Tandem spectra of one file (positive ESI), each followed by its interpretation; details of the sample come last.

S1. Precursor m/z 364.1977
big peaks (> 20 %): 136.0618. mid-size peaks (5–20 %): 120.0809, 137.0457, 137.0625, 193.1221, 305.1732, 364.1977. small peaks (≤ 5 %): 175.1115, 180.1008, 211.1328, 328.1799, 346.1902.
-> Formula candidates: C17H26N5O4+ (70% of fragment height). Fragments with one fitting formula: 137.0457 C5H5N4O+, 120.0809 C8H10N+. RT = 3.2 min

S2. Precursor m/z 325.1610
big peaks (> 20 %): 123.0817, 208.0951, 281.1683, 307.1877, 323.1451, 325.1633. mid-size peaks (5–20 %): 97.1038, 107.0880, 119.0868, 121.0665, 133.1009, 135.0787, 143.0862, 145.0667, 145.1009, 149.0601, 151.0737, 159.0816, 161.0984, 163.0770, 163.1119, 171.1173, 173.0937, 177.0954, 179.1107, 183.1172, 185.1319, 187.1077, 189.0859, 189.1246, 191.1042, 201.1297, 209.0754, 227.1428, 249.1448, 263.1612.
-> Ion formula probably C15H26NaO6+. This scan alone may not settle the call. RT = 3.2 min

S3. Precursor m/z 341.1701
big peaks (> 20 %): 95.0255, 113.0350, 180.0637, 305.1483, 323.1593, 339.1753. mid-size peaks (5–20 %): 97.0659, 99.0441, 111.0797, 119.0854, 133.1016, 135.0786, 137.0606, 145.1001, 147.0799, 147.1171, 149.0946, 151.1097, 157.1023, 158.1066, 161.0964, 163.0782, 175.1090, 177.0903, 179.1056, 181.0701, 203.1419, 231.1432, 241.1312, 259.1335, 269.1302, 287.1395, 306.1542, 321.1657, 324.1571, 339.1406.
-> Ion formula probably C16H25N2O6+. Estimated probability 0.60. RT = 3.2 min

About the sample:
Sample origin: Atta texana
Instrument: maXis
Study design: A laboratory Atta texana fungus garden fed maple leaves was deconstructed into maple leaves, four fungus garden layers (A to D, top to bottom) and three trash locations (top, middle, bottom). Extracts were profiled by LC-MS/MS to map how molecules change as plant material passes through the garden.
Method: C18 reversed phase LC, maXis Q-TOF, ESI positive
Extract: dichloromethane-methanol (2:1)
Material: fungus garden
Setting: fungus garden layer A
Title: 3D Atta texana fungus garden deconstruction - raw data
Keywords: Atta texana, Fungus-growing Atta texana
